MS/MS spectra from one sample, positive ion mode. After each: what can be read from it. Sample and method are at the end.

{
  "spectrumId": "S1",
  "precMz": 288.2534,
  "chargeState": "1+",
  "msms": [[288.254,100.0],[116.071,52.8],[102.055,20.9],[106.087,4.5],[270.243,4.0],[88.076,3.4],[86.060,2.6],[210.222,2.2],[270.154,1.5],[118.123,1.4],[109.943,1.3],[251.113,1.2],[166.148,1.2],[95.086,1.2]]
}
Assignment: Tentatively 2-(dodecylamino)-3-hydroxybutanoic acid, CCCCCCCCCCCCNC(C(=O)O)C(C)O or a related isomer (C16H33NO3, [M+H]+). Eluted at 9.1 min.
Candidates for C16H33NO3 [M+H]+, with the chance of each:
- 2-(dodecylamino)-3-hydroxybutanoic acid, CCCCCCCCCCCCNC(C(=O)O)C(C)O, p=0.59
- none of these, p=0.41
Fragment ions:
- 288.254 C16H34NO3+ precursor
- 270.243 C16H32NO2+ (H2O lost)
- 210.222 C14H28N+ (C2H6O3 lost)
- 116.071 C5H10NO2+
- 106.087 C4H12NO2+
- 102.055 C4H8NO2+
- 88.076 C4H10NO+
- 86.060 C4H8NO+

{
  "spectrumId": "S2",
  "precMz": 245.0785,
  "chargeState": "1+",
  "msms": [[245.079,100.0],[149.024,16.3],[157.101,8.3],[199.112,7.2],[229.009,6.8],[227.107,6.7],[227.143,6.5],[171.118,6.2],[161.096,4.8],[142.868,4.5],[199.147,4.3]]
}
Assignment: Tentative composition C12H14NaO4+. A better scan would help confirm this. Eluted at 8.9 min.

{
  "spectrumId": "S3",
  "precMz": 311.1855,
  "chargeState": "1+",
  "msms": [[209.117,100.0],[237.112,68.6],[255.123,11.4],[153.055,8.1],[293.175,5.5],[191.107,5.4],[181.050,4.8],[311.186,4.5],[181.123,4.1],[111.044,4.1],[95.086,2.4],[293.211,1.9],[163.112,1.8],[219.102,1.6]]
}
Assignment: C17H27O5+; most likely C17H26O5 as [M+H]+. No structure assigned. Eluted at 9.3 min.
Fragment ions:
- 311.186 C17H27O5+ precursor
- 293.175 C17H25O4+ (H2O lost)
- 255.123 C13H19O5+ (C4H8 lost)
- 237.112 C13H17O4+ (C4H10O lost)
- 209.117 C12H17O3+
- 191.107 C12H15O2+
- 181.123 C11H17O2+
- 181.050 C9H9O4+
- 153.055 C8H9O3+
- 111.044 C6H7O2+

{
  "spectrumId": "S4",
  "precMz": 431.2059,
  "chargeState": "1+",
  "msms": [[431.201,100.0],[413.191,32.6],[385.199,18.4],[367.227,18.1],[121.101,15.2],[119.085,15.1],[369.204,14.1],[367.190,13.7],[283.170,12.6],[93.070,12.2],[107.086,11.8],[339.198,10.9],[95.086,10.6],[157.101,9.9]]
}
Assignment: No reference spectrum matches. Formula: undetermined. Precursor loses CH2O2 + H2O to 367.190. Small ions: 157.101 C12H13+, 121.101 C9H13+, 119.085 C9H11+, 107.086 C8H11+, 95.086 C7H11+, 93.070 C7H9+. Eluted at 8.9 min.

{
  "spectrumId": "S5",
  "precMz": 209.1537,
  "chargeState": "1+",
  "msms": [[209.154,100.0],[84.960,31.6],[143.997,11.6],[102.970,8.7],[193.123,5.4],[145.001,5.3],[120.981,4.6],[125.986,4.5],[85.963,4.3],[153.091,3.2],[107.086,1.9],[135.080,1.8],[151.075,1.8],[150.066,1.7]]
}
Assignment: Ion formula C13H21O2+; adduct and structure open. A better scan would help confirm this. Eluted at 9.2 min.

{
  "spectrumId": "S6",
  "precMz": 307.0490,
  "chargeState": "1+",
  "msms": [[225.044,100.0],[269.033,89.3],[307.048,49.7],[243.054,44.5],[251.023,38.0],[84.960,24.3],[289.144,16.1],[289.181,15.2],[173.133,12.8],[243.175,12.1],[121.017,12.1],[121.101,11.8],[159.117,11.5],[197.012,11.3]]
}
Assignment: Reads as metal adduct ion. A better scan would help confirm this. Eluted at 9.0 min.

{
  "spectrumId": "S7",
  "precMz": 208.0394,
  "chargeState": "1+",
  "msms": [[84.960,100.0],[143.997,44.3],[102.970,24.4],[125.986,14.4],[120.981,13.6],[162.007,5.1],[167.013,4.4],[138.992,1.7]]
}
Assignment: Reads as calcium adduct ion (CaC7H10N3O2+). Eluted at 9.1 min.

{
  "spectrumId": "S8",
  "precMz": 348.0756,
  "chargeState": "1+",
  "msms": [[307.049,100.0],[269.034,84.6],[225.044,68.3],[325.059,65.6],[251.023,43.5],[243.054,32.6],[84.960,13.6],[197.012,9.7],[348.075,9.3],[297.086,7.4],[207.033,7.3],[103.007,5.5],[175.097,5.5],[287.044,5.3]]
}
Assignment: Reads as metal adduct ion. Eluted at 9.0 min.

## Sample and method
Source given for the study: environmental samples
Instrument: Q Exactive
Study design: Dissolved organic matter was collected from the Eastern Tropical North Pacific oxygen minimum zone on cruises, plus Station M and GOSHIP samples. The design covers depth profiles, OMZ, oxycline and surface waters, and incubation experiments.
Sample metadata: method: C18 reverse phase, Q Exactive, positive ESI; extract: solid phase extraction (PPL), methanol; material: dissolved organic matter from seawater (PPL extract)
Title: Lab ETNP 2017 and 2018
MassIVE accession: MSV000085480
